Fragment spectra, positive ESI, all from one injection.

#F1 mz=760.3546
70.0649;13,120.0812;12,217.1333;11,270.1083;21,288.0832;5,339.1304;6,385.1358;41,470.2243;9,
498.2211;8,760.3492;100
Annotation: Low-mass fragments fit 120.0812 C8H10N+, 70.0649 C4H8N+. Often a marker: 120.0812 (phenylalanine immonium), 70.0649 (proline immonium); isomers are possible. tR 6.4 min.

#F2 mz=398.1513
70.0653;4,86.0967;14 C5H12N+,182.0498;100 C6H8N5S+,266.1071;73 C11H16N5OS+ (loss of C5H8O4),398.1495;42 C16H24N5O5S+ (precursor)
Annotation: [M+H]+ of C16H23N5O5S; best candidate, uncertain: 2-Methylthioribosyl-trans-zeatin, CSc1nc(NCC=C(C)CO)c2ncn(C3OC(CO)C(O)C3O)c2n1. Estimated probability 0.69. tR 6.4 min.
Structure candidates for C16H23N5O5S [M+H]+, most likely first: 69% 2-Methylthioribosyl-trans-zeatin, CSc1nc(NCC=C(C)CO)c2ncn(C3OC(CO)C(O)C3O)c2n1; 31% not listed

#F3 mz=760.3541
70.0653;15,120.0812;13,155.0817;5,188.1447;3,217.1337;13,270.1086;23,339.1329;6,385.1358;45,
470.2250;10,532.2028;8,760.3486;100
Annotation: Low-mass fragments fit 155.0817 C7H11N2O2+, 120.0812 C8H10N+, 70.0653 C4H8N+. Often a marker: 120.0812 (phenylalanine immonium), 70.0653 (proline immonium); isomers are possible. tR 6.4 min.

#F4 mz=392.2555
86.0965;100 C5H12N+,120.0806;18 C8H10N+,159.0910;5 C10H11N2+,199.1807;32 C11H23N2O+ (loss of C10H11NO3),227.1754;35 C12H23N2O2+ (loss of C9H11NO2),279.1704;7 C15H23N2O3+ (loss of C6H11NO)
Annotation: [M+H]+ of C21H33N3O4; a weak lead is Leu-Leu-Phe, CC(C)CC(N)C(=O)NC(CC(C)C)C(=O)NC(Cc1ccccc1)C(=O)O or something close to it. Likely class: Polypeptides. Estimated probability 0.52. tR 6.5 min.
Structure candidates for C21H33N3O4 [M+H]+, most likely first: 21% Leu-Leu-Phe, CC(C)CC(N)C(=O)NC(CC(C)C)C(=O)NC(Cc1ccccc1)C(=O)O; 5% Ile-Leu-Phe, CCC(C)C(N)C(=O)NC(CC(C)C)C(=O)NC(Cc1ccccc1)C(=O)O; 5% Leu-Ile-Phe, CCC(C)C(NC(=O)C(N)CC(C)C)C(=O)NC(Cc1ccccc1)C(=O)O; 4% Ile-Ile-Phe, CCC(C)C(N)C(=O)NC(C(=O)NC(Cc1ccccc1)C(=O)O)C(C)CC; 65% not listed

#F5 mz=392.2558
70.0648;4 C4H8N+,86.0964;100 C5H12N+,120.0809;14 C8H10N+,199.1806;34 C11H23N2O+ (loss of C10H11NO3),227.1755;41 C12H23N2O2+ (loss of C9H11NO2),279.1711;7 C15H23N2O3+ (loss of C6H11NO)
Annotation: [M+H]+ of C21H33N3O4; a weak lead is Leu-Leu-Phe, CC(C)CC(N)C(=O)NC(CC(C)C)C(=O)NC(Cc1ccccc1)C(=O)O or something close to it. Likely class: Polypeptides. Estimated probability 0.52. tR 6.5 min.
Structure candidates for C21H33N3O4 [M+H]+, most likely first: 21% Leu-Leu-Phe, CC(C)CC(N)C(=O)NC(CC(C)C)C(=O)NC(Cc1ccccc1)C(=O)O; 5% Ile-Leu-Phe, CCC(C)C(N)C(=O)NC(CC(C)C)C(=O)NC(Cc1ccccc1)C(=O)O; 5% Leu-Ile-Phe, CCC(C)C(NC(=O)C(N)CC(C)C)C(=O)NC(Cc1ccccc1)C(=O)O; 4% Ile-Ile-Phe, CCC(C)C(N)C(=O)NC(C(=O)NC(Cc1ccccc1)C(=O)O)C(C)CC; 65% not listed

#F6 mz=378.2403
72.0808;18 C4H10N+,86.0960;12 C5H12N+,120.0809;100 C8H10N+,219.1491;29 C13H19N2O+ (loss of C7H13NO3),229.1550;4 C11H21N2O3+ (loss of C9H11NO),247.1443;27 C14H19N2O2+ (loss of C6H13NO2)
Annotation: [M+H]+ of C20H31N3O4; a weak lead is Phe-Leu-Val, CC(C)CC(NC(=O)C(N)Cc1ccccc1)C(=O)NC(C(=O)O)C(C)C or something close to it. Estimated probability 0.53. tR 6.6 min.

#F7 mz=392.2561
70.0648;3,86.0963;100 C5H12N+,120.0809;29 C8H10N+,130.0653;5 C9H8N+,159.0912;8 C10H11N2+,199.1806;27 C11H23N2O+ (loss of C10H11NO3),227.1753;41 C12H23N2O2+ (loss of C9H11NO2),233.1652;6 C14H21N2O+ (loss of C7H13NO3),
279.1700;10 C15H23N2O3+ (loss of C6H11NO),392.2532;6 C21H34N3O4+ (precursor)
Annotation: [M+H]+ of C21H33N3O4; a weak lead is Leu-Ile-Phe, CCC(C)C(NC(=O)C(N)CC(C)C)C(=O)NC(Cc1ccccc1)C(=O)O or something close to it. Likely class: Polypeptides. Estimated probability 0.52. tR 6.7 min.
Structure candidates for C21H33N3O4 [M+H]+, most likely first: 14% Leu-Leu-Phe, CC(C)CC(N)C(=O)NC(CC(C)C)C(=O)NC(Cc1ccccc1)C(=O)O; 5% Ile-Leu-Phe, CCC(C)C(N)C(=O)NC(CC(C)C)C(=O)NC(Cc1ccccc1)C(=O)O; 4% Ile-Ile-Phe, CCC(C)C(N)C(=O)NC(C(=O)NC(Cc1ccccc1)C(=O)O)C(C)CC; 3% Leu-Ile-Phe, CCC(C)C(NC(=O)C(N)CC(C)C)C(=O)NC(Cc1ccccc1)C(=O)O; 74% not listed

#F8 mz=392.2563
86.0964;100 C5H12N+,120.0808;24 C8H10N+,132.0809;4,159.0919;10 C10H11N2+,166.0861;6 C9H12NO2+,199.1805;30 C11H23N2O+ (loss of C10H11NO3),227.1756;38 C12H23N2O2+ (loss of C9H11NO2),261.1596;5 C15H21N2O2+ (loss of C6H13NO2),
279.1702;11 C15H23N2O3+ (loss of C6H11NO),392.2535;4 C21H34N3O4+ (precursor)
Annotation: [M+H]+ of C21H33N3O4; a weak lead is Leu-Leu-Phe, CC(C)CC(N)C(=O)NC(CC(C)C)C(=O)NC(Cc1ccccc1)C(=O)O or something close to it. Estimated probability 0.52. tR 6.8 min.
Structure candidates for C21H33N3O4 [M+H]+, most likely first: 21% Leu-Leu-Phe, CC(C)CC(N)C(=O)NC(CC(C)C)C(=O)NC(Cc1ccccc1)C(=O)O; 5% Ile-Leu-Phe, CCC(C)C(N)C(=O)NC(CC(C)C)C(=O)NC(Cc1ccccc1)C(=O)O; 5% Leu-Ile-Phe, CCC(C)C(NC(=O)C(N)CC(C)C)C(=O)NC(Cc1ccccc1)C(=O)O; 4% Ile-Ile-Phe, CCC(C)C(N)C(=O)NC(C(=O)NC(Cc1ccccc1)C(=O)O)C(C)CC; 65% not listed

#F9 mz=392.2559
86.0964;66 C5H12N+,120.0805;100 C8H10N+,132.1023;3,199.1798;4,233.1649;41 C14H21N2O+ (loss of C7H13NO3),261.1596;33 C15H21N2O2+ (loss of C6H13NO2),392.2549;5 C21H34N3O4+ (precursor)
Annotation: [M+H]+ of C21H33N3O4; a weak lead is Phe-Leu-Ile, CCC(C)C(NC(=O)C(CC(C)C)NC(=O)C(N)Cc1ccccc1)C(=O)O or something close to it. Likely class: Polypeptides. Estimated probability 0.52. tR 7.0 min.

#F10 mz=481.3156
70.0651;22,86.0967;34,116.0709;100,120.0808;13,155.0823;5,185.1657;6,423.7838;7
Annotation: Low-mass fragments fit 120.0808 C8H10N+, 116.0709 C5H10NO2+, 86.0967 C5H12N+, 70.0651 C4H8N+. Often a marker: 86.0967 (leucine or isoleucine immonium), 70.0651 (proline immonium); isomers are possible. tR 7.1 min.

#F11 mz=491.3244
72.0804;20 C4H10N+,86.0965;100 C5H12N+,120.0805;41 C8H10N+,129.1022;5 C6H13N2O+,185.1651;22 C10H21N2O+,213.1591;14 C11H21N2O2+,233.1642;6 C14H21N2O+,279.1703;26 C15H23N2O3+,
326.2441;10 C17H32N3O3+ (loss of C9H11NO2),491.3214;10 C26H43N4O5+ (precursor)
Annotation: [M+H]+ of C26H42N4O5; a weak lead is CC(C)CC(N)C(=O)NC(CC(C)C)C(=O)NC(C(=O)NC(Cc1ccccc1)C(=O)O)C(C)C or something close to it. Likely class: Polypeptides. Estimated probability 0.53. tR 7.5 min.

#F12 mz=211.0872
115.0540;5 C9H7+ (loss of C4H4N2O),167.0608;11 C11H7N2+ (loss of C2H4O),169.0760;73 C11H9N2+ (loss of C2H2O),193.0759;62 C13H9N2+ (loss of H2O),211.0867;100 C13H11N2O+ (precursor)
Annotation: [M+H]+ of C13H10N2O, probably 1-acetyl beta carboline, CC(=O)c1nccc2c1[nH]c1ccccc12. Estimated probability 0.74. tR 8.4 min.
Structure candidates for C13H10N2O [M+H]+, most likely first: 74% 1-acetyl beta carboline, CC(=O)c1nccc2c1[nH]c1ccccc12; 5% 1-(3H-benzo[e]benzimidazol-2-yl)ethanone, CC(=O)c1nc2c(ccc3ccccc32)[nH]1; 21% not listed

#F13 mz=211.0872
115.0536;4 C9H7+ (loss of C4H4N2O),167.0603;10 C11H7N2+ (loss of C2H4O),169.0759;61 C11H9N2+ (loss of C2H2O),193.0758;50 C13H9N2+ (loss of H2O),211.0866;100 C13H11N2O+ (precursor)
Annotation: [M+H]+ of C13H10N2O, probably 1-acetyl beta carboline, CC(=O)c1nccc2c1[nH]c1ccccc12. Estimated probability 0.74. tR 8.6 min.
Structure candidates for C13H10N2O [M+H]+, most likely first: 74% 1-acetyl beta carboline, CC(=O)c1nccc2c1[nH]c1ccccc12; 5% 1-(3H-benzo[e]benzimidazol-2-yl)ethanone, CC(=O)c1nc2c(ccc3ccccc32)[nH]1; 21% not listed

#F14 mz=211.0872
140.0495;4 C10H6N+ (loss of C3H5NO),167.0602;12 C11H7N2+ (loss of C2H4O),169.0760;61 C11H9N2+ (loss of C2H2O),193.0758;55 C13H9N2+ (loss of H2O),211.0864;100 C13H11N2O+ (precursor)
Annotation: [M+H]+ of C13H10N2O; best candidate, uncertain: 1-acetyl beta carboline, CC(=O)c1nccc2c1[nH]c1ccccc12. Estimated probability 0.57. tR 8.6 min.
Structure candidates for C13H10N2O [M+H]+, most likely first: 57% 1-acetyl beta carboline, CC(=O)c1nccc2c1[nH]c1ccccc12; 4% 1-(9H-pyrido[3,4-b]indol-3-yl)ethanone, CC(=O)c1cc2c(cn1)[nH]c1ccccc12; 39% not listed

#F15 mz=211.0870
115.0543;4 C9H7+ (loss of C4H4N2O),167.0606;11 C11H7N2+ (loss of C2H4O),169.0756;67 C11H9N2+ (loss of C2H2O),193.0758;52 C13H9N2+ (loss of H2O),211.0865;100 C13H11N2O+ (precursor)
Annotation: [M+H]+ of C13H10N2O, probably 1-acetyl beta carboline, CC(=O)c1nccc2c1[nH]c1ccccc12. Estimated probability 0.74. tR 8.6 min.
Structure candidates for C13H10N2O [M+H]+, most likely first: 74% 1-acetyl beta carboline, CC(=O)c1nccc2c1[nH]c1ccccc12; 5% 1-(3H-benzo[e]benzimidazol-2-yl)ethanone, CC(=O)c1nc2c(ccc3ccccc32)[nH]1; 21% not listed

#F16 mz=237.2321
84.0808;4 C5H10N+ (loss of C10H19N),151.1226;14 C9H15N2+ (loss of C6H14),195.1859;11 C12H23N2+ (loss of C3H6),237.2322;100 C15H29N2+ (precursor)
Annotation: Tentative composition C15H29N2+. This scan alone may not settle the call. Estimated probability 0.82. tR 9.8 min.

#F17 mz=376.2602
126.0546;4 C6H8NO2+,209.1293;16 C11H17N2O2+ (loss of C10H17NO),292.2014;19 C16H26N3O2+ (loss of C5H8O),376.2593;100 C21H34N3O3+ (precursor)
Annotation: [M+H]+ of C21H33N3O3; best candidate, uncertain: CC(C)(C)C(=O)Nc1cc(NC(=O)C(C)(C)C)cc(NC(=O)C(C)(C)C)c1. Estimated probability 0.55. tR 9.9 min.
Structure candidates for C21H33N3O3 [M+H]+, most likely first: 55% CC(C)(C)C(=O)Nc1cc(NC(=O)C(C)(C)C)cc(NC(=O)C(C)(C)C)c1; 45% not listed

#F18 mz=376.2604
125.0714;4 C6H9N2O+,209.1280;22 C11H17N2O2+ (loss of C10H17NO),292.2016;22 C16H26N3O2+ (piece *Nc1cc(NC(=O)C(C)(C)C)cc(NC(=O)C(C)(C)C)c1),302.1861;16 C17H24N3O2+ (loss of C4H10O),376.2587;100 C21H34N3O3+ (precursor)
Annotation: [M+H]+ of C21H33N3O3, probably CC(C)(C)C(=O)Nc1cc(NC(=O)C(C)(C)C)cc(NC(=O)C(C)(C)C)c1. Likely class: Benzene and substituted derivatives. Estimated probability 0.72. tR 9.9 min.
Structure candidates for C21H33N3O3 [M+H]+, most likely first: 72% CC(C)(C)C(=O)Nc1cc(NC(=O)C(C)(C)C)cc(NC(=O)C(C)(C)C)c1; 28% not listed

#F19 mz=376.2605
126.0549;5 C6H8NO2+,209.1282;23 C11H17N2O2+ (loss of C10H17NO),218.1290;11 C12H16N3O+ (loss of C9H18O2),275.1752;12 C16H23N2O2+ (loss of C5H11NO),292.2020;23 C16H26N3O2+ (loss of C5H8O),302.1862;19 C17H24N3O2+ (loss of C4H10O),376.2593;100 C21H34N3O3+ (precursor)
Annotation: [M+H]+ of C21H33N3O3; best candidate, uncertain: CC(C)(C)C(=O)Nc1cc(NC(=O)C(C)(C)C)cc(NC(=O)C(C)(C)C)c1. Likely class: Benzene and substituted derivatives. Estimated probability 0.68. tR 10.1 min.
Structure candidates for C21H33N3O3 [M+H]+, most likely first: 68% CC(C)(C)C(=O)Nc1cc(NC(=O)C(C)(C)C)cc(NC(=O)C(C)(C)C)c1; 32% not listed

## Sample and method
Organism or sample type: Vibrio
Mass spectrometer: impact II
Medium: agar
Strain: Cn26-H1
Extract: Wet
Project: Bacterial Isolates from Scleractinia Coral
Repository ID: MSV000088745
